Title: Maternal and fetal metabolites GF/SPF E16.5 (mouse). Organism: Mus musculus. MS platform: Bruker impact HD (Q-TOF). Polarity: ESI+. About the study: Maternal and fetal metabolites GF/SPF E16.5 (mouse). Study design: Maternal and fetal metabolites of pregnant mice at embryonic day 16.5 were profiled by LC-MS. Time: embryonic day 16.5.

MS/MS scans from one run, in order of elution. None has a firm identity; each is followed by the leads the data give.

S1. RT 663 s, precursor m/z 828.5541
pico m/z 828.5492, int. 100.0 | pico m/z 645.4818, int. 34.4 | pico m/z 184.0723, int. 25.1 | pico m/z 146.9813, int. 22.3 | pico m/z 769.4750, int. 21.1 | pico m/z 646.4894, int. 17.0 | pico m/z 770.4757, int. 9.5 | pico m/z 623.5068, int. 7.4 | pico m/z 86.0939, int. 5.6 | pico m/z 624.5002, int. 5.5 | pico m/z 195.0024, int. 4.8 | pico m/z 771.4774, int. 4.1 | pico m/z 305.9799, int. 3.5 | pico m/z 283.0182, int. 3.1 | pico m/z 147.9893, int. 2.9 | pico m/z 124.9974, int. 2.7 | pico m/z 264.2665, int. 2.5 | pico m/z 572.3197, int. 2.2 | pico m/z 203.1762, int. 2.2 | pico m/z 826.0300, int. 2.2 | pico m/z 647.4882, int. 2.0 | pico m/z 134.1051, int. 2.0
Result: A weak lead: PC 38:6, C46H80NO8P, [M+Na]+.
Annotated peaks: 146.9813 = C2H5NaO4P+ | 195.0024 = C3H9NaO6P+ | 769.4750 = C43H71NaO8P+ (loss of C3H9N) | 828.5492 = C46H80NNaO8P+ (precursor)

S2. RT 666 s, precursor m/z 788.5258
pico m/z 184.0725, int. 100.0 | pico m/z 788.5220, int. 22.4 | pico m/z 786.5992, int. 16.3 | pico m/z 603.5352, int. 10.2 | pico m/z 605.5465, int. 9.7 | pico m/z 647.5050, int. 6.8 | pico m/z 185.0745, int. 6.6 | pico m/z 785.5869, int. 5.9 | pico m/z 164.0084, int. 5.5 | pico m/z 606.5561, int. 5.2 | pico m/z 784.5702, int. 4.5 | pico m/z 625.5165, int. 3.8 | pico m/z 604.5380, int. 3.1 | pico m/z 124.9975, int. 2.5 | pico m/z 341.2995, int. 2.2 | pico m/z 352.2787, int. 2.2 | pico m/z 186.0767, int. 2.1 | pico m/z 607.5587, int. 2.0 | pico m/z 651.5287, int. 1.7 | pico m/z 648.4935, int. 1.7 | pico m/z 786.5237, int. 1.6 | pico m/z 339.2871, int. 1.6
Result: The ion is C45H75NO8P+. Class: Glycerophospholipids. This scan alone may not settle the call.
Annotated peaks: 184.0725 = C5H15NO4P+ | 603.5352 = C39H71O4+ (loss of C6H4NO4P) | 647.5050 = C43H67O4+ (loss of C2H8NO4P) | 788.5220 = C45H75NO8P+ (precursor)

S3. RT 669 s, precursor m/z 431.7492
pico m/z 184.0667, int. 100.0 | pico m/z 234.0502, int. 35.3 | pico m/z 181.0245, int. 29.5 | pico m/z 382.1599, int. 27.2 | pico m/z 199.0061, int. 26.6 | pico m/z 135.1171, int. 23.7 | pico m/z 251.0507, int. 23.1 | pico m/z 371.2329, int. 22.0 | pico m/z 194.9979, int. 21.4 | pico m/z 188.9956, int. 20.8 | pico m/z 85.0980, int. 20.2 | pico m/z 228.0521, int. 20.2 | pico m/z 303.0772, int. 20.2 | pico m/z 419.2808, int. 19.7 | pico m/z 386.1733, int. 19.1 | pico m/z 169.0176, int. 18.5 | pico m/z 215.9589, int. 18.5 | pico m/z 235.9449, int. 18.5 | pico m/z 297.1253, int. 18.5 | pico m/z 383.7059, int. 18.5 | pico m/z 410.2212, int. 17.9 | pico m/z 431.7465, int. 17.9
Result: No annotation.

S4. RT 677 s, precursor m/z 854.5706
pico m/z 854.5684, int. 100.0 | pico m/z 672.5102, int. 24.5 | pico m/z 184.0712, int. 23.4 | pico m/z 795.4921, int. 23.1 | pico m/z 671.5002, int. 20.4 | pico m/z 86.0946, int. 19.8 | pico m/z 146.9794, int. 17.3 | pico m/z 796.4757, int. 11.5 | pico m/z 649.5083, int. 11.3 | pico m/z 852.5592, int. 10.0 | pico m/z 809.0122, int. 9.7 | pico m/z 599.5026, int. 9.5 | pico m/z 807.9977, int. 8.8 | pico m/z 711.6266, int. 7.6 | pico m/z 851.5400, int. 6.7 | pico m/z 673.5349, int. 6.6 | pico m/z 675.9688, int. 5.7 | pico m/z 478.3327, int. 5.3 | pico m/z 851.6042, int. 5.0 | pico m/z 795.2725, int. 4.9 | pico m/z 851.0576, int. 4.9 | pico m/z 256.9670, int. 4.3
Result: The ion is C48H82NNaO8P+. This scan alone may not settle the call.

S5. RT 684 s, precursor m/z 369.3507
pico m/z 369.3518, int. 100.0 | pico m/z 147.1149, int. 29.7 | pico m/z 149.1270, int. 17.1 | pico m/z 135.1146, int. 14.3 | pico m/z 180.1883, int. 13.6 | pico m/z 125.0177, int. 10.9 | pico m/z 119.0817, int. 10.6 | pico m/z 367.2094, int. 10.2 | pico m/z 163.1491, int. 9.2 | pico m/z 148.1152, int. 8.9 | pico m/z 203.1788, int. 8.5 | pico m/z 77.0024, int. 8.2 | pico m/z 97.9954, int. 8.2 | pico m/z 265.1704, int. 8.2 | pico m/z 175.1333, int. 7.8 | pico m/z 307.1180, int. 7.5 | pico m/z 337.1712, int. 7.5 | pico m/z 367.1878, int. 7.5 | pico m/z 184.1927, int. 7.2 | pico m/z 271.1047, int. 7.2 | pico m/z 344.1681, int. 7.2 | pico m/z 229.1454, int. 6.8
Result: The ion is C27H45+. This scan alone may not settle the call.

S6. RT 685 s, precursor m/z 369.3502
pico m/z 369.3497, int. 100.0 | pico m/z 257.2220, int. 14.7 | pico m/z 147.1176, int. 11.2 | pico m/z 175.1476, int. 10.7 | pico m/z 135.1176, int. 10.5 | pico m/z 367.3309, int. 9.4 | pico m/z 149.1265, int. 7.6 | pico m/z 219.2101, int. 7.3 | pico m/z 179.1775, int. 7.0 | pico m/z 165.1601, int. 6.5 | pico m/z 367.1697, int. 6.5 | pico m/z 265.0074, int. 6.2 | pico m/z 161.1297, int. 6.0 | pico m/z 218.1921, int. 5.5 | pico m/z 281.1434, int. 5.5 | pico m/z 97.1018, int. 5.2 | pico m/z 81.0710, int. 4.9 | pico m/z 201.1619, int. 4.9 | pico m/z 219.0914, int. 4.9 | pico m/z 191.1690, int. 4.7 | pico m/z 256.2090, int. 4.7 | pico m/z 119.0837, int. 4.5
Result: Ion formula probably C27H45+.

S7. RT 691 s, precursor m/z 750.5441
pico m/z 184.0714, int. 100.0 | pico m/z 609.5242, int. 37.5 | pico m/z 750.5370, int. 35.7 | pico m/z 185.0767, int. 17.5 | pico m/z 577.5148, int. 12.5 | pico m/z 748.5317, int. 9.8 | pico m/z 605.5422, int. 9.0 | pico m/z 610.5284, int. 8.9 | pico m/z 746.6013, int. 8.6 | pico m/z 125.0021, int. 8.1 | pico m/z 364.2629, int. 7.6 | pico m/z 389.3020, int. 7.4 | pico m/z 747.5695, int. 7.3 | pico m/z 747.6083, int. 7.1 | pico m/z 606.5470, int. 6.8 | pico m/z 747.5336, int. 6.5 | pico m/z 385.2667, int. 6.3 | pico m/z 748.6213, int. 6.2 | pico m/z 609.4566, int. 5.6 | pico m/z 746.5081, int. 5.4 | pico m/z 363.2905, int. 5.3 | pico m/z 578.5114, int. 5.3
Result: Ion formula probably C43H77NO7P+. Class: Glycerophospholipids.
Annotated peaks: 184.0714 = C5H15NO4P+ | 364.2629 = C25H34NO+ | 389.3020 = C25H41O3+ | 577.5148 = C37H69O4+ (loss of C6H8NO3P) | 578.5114 = C36H68NO4+ (loss of C7H9O3P) | 609.5242 = C41H69O3+ (loss of C2H8NO4P) | 750.5370 = C43H77NO7P+ (precursor)

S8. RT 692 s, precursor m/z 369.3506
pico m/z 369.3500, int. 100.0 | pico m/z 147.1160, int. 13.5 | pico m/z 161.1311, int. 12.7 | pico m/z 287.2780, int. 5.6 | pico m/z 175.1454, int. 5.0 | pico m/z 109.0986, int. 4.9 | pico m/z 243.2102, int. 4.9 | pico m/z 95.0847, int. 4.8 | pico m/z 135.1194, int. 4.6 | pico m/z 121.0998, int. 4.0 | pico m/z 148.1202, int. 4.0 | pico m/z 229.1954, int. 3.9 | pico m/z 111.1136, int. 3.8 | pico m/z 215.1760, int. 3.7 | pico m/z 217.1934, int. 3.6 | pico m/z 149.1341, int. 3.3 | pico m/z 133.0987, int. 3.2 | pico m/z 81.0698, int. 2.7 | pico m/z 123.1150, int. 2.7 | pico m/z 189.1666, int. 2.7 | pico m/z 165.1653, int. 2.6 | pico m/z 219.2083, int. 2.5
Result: The ion is C27H45+.

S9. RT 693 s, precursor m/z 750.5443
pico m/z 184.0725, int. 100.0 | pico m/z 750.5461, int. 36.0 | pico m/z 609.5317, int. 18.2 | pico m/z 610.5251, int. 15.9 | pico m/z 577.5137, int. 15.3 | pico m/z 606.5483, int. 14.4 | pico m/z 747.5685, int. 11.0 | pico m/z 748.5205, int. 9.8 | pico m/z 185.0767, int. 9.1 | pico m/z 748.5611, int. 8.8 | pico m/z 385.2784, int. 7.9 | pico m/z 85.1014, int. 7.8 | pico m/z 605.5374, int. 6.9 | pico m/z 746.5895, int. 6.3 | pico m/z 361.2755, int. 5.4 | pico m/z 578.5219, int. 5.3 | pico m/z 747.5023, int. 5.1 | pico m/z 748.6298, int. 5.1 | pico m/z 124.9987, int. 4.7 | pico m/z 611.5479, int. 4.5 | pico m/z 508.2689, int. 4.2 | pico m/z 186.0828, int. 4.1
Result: Ion formula probably C40H81NO7PS+. Class: Glycerophospholipids.
Annotated peaks: 85.1014 = C6H13+ | 124.9987 = C2H6O4P+ | 184.0725 = C5H15NO4P+ | 361.2755 = C20H41O3S+ | 578.5219 = C33H73NO4P+ (loss of C7H8O3S) | 611.5479 = C38H76O3P+ (loss of C2H5NO4S) | 750.5461 = C40H81NO7PS+ (precursor)

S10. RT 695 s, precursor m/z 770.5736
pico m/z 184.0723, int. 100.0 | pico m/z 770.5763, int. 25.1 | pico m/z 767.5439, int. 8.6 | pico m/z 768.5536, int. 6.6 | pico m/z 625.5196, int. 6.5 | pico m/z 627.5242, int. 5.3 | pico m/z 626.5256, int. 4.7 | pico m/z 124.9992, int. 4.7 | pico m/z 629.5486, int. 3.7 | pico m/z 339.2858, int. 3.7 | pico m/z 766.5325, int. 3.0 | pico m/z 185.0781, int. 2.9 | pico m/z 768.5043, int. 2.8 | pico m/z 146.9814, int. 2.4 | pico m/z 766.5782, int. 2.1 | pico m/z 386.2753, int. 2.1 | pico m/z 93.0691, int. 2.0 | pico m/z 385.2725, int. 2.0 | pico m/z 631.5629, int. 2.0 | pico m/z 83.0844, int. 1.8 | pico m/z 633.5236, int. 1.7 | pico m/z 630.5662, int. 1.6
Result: Ion formula probably C43H81NO8P+.
Annotated peaks: 124.9992 = C2H6O4P+ | 184.0723 = C5H15NO4P+ | 625.5196 = C41H69O4+ (loss of C2H12NO4P) | 626.5256 = C37H73NO4P+ (loss of C6H8O4)

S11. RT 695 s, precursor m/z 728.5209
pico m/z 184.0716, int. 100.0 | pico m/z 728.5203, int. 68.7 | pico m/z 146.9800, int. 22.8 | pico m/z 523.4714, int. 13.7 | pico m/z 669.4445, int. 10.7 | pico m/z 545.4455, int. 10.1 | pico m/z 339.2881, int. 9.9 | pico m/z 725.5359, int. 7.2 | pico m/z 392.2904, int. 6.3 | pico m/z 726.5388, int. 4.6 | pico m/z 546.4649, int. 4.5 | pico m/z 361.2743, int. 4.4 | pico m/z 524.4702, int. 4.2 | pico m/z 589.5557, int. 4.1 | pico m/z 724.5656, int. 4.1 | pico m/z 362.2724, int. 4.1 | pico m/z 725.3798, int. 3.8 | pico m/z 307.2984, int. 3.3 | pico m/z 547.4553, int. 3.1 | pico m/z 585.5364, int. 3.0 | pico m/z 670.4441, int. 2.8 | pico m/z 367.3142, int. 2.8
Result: C40H75NO8P+; most likely C40H74NO8P as [M+H]+. No structure assigned.
Annotated peaks: 184.0716 = C5H15NO4P+ | 339.2881 = C21H39O3+ | 361.2743 = C23H37O3+ | 392.2904 = C20H43NO4P+ | 523.4714 = C33H63O4+ | 589.5557 = C39H73O3+ (loss of CH2NO5P) | 669.4445 = C37H66O8P+ (loss of C3H9N) | 728.5203 = C40H75NO8P+ (precursor)

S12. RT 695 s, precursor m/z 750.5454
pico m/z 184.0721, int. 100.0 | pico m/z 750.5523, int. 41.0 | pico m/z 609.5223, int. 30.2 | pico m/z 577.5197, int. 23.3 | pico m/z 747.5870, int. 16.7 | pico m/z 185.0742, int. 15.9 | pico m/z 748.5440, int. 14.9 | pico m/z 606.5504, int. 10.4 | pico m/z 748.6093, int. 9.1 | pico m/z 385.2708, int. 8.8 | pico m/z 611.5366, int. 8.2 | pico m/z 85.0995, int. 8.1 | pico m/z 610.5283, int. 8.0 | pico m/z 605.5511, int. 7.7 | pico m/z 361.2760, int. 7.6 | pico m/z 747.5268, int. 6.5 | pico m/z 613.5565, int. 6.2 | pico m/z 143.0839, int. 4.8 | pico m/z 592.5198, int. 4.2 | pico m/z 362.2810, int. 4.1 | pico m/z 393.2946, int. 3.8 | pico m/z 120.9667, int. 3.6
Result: Ion formula probably C40H81NO7PS+.
Annotated peaks: 184.0721 = C5H15NO4P+ | 361.2760 = C20H41O3S+ | 577.5197 = C37H69O4+ (loss of C3H12NO3PS) | 605.5511 = C39H73O4+ (loss of CH8NO3PS) | 613.5565 = C38H77O3S+ (loss of C2H4NO4P) | 750.5523 = C40H81NO7PS+ (precursor)

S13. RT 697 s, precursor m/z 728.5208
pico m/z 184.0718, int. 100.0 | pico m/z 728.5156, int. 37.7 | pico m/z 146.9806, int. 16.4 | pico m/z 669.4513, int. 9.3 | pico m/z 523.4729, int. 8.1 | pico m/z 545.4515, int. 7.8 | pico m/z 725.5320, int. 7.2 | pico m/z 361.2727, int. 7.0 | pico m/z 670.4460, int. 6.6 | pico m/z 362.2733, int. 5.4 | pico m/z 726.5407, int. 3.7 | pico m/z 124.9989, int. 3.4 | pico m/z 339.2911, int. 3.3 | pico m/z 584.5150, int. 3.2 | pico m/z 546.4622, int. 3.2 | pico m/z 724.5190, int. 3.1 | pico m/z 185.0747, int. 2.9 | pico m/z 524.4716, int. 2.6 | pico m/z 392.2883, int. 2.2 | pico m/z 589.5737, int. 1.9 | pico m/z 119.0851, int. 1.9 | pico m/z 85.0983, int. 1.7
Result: Ion formula probably C38H76NNaO8P+. Class: Glycerophospholipids.
Annotated peaks: 146.9806 = C2H5NaO4P+ | 728.5156 = C38H76NNaO8P+ (precursor)

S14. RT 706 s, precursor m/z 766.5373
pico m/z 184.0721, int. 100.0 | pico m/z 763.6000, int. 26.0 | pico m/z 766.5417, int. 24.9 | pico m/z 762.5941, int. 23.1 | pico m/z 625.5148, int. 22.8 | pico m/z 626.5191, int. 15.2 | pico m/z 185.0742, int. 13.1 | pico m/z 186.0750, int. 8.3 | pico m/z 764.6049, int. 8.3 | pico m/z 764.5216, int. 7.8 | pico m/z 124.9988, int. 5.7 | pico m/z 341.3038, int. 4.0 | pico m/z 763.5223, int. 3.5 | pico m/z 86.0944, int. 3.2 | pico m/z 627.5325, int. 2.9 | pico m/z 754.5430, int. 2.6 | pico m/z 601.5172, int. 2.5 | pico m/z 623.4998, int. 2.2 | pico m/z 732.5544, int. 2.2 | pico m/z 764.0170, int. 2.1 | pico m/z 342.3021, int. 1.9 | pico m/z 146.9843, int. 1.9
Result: Ion formula probably C43H77NO8P+.
Annotated peaks: 124.9988 = C2H6O4P+ | 184.0721 = C5H15NO4P+ | 766.5417 = C43H77NO8P+ (precursor)

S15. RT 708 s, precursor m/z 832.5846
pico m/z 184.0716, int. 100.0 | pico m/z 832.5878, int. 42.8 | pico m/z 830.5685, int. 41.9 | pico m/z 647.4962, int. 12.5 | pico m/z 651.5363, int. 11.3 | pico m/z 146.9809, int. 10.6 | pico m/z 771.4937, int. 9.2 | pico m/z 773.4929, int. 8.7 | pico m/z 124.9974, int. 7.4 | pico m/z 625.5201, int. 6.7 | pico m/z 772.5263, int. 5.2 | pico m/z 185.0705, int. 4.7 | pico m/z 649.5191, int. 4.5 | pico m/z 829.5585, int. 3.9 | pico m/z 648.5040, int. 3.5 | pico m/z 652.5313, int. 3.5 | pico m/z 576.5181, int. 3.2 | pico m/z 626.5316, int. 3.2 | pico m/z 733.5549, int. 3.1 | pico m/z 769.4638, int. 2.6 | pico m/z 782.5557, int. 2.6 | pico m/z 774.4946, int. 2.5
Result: C48H83NO8P+; most likely C48H82NO8P as [M+H]+. No structure assigned. Class: Glycerophospholipids. This scan alone may not settle the call.
Annotated peaks: 184.0716 = C5H15NO4P+ | 625.5201 = C41H69O4+ | 647.4962 = C36H72O7P+ (loss of C12H11NO) | 772.5263 = C45H75NO7P+ (loss of C3H8O) | 832.5878 = C48H83NO8P+ (precursor)

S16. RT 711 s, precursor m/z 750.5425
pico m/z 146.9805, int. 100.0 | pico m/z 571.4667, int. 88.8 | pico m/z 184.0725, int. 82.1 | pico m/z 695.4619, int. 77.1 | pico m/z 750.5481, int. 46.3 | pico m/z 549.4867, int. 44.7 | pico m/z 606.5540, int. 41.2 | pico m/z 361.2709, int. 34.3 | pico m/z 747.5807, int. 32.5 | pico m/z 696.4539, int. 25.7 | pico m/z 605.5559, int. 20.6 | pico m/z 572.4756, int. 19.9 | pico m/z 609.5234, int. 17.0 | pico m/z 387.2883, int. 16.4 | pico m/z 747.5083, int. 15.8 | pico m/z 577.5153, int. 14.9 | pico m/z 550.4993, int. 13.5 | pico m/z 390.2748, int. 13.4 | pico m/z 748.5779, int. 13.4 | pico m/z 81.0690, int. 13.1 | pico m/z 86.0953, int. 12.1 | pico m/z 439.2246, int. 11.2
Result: Ion formula probably C43H77NO7P+. Class: Glycerophospholipids. This scan alone may not settle the call.
Annotated peaks: 81.0690 = C6H9+ | 86.0953 = C5H12N+ | 184.0725 = C5H15NO4P+ | 361.2709 = C23H37O3+ | 387.2883 = C25H39O3+ | 390.2748 = C20H41NO4P+ | 439.2246 = C23H36O6P+ | 549.4867 = C35H65O4+ | 550.4993 = C38H64NO+ | 571.4667 = C37H63O4+ (loss of C6H14NO3P) | 572.4756 = C33H67NO4P+ (loss of C10H10O3) | 577.5153 = C37H69O4+ (loss of C6H8NO3P) | 609.5234 = C41H69O3+ (loss of C2H8NO4P) | 750.5481 = C43H77NO7P+ (precursor)

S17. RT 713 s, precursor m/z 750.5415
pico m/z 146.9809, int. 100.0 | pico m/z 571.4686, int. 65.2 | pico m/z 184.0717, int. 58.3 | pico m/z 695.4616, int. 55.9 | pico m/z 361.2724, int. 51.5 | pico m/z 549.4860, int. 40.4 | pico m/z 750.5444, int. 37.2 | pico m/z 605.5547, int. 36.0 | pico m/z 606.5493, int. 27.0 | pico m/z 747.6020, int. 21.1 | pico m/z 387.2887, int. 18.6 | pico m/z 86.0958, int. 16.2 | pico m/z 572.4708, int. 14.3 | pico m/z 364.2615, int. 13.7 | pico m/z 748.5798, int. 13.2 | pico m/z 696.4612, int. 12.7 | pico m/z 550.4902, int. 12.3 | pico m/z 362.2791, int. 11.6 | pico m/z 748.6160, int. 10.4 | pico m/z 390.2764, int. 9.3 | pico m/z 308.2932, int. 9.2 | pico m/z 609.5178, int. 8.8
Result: Ion formula probably C43H77NO7P+. Class: Glycerophospholipids. This scan alone may not settle the call.
Annotated peaks: 86.0958 = C5H12N+ | 184.0717 = C5H15NO4P+ | 308.2932 = C20H38NO+ | 361.2724 = C23H37O3+ | 362.2791 = C19H41NO3P+ | 387.2887 = C25H39O3+ | 549.4860 = C35H65O4+ | 571.4686 = C37H63O4+ (loss of C6H14NO3P) | 605.5547 = C42H71NO+• | 750.5444 = C43H77NO7P+ (precursor)

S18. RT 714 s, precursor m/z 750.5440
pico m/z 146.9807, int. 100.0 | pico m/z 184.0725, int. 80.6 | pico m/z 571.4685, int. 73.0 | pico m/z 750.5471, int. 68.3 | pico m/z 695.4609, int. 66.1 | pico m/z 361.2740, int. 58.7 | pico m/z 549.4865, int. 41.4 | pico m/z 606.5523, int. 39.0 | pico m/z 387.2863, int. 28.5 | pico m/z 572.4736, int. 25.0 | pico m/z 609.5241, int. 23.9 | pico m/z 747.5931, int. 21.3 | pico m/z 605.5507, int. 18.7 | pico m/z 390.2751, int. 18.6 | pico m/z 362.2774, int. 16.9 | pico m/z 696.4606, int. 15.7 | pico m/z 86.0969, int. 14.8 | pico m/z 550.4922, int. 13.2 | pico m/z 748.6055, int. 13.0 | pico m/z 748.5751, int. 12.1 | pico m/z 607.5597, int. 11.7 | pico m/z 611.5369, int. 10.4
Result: Ion formula probably C43H77NO7P+. This scan alone may not settle the call.
Annotated peaks: 86.0969 = C5H12N+ | 184.0725 = C5H15NO4P+ | 361.2740 = C23H37O3+ | 387.2863 = C25H39O3+ | 549.4865 = C35H65O4+ | 571.4685 = C37H63O4+ (loss of C6H14NO3P) | 605.5507 = C39H73O4+ (loss of C4H4NO3P) | 609.5241 = C41H69O3+ (loss of C2H8NO4P) | 611.5369 = C41H71O3+ (loss of C2H6NO4P) | 750.5471 = C43H77NO7P+ (precursor)

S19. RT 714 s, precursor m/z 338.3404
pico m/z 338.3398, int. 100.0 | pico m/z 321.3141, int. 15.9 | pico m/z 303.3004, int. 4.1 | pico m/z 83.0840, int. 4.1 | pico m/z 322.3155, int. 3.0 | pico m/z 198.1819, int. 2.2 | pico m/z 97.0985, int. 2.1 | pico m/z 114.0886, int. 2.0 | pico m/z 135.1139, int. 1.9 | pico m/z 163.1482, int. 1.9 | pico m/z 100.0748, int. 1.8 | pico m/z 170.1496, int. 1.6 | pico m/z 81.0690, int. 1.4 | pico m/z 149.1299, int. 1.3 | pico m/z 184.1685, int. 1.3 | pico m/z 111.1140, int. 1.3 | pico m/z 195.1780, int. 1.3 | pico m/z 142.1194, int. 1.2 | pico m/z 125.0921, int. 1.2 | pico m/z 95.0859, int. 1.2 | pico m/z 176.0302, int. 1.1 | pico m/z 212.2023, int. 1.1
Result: A weak lead: FA 22:1 amide, C22H43NO, [M+H]+. This scan alone may not settle the call.
Annotated peaks: 81.0690 = C6H9+ | 95.0859 = C7H11+ | 100.0748 = C5H10NO+ | 163.1482 = C12H19+ (loss of C10H25NO) | 184.1685 = C11H22NO+ (loss of C11H22) | 321.3141 = C22H41O+ (loss of NH3) | 338.3398 = C22H44NO+ (precursor)

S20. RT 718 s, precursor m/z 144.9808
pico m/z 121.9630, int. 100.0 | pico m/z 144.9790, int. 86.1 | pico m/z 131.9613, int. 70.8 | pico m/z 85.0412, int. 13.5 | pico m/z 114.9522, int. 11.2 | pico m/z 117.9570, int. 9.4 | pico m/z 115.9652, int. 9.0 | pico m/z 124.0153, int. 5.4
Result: Reads as inorganic or metal-containing ion. This scan alone may not settle the call.

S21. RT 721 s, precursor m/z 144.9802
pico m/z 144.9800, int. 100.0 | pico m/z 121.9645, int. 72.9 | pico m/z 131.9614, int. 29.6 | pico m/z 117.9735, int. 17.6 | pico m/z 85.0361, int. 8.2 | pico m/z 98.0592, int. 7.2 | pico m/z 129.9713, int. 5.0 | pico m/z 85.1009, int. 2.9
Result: Reads as inorganic or metal-containing ion.

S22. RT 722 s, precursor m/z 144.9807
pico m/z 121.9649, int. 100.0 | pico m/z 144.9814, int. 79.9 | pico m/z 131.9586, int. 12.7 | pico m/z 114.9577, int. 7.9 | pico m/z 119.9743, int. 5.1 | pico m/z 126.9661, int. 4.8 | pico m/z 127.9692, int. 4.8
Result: Reads as inorganic or metal-containing ion.
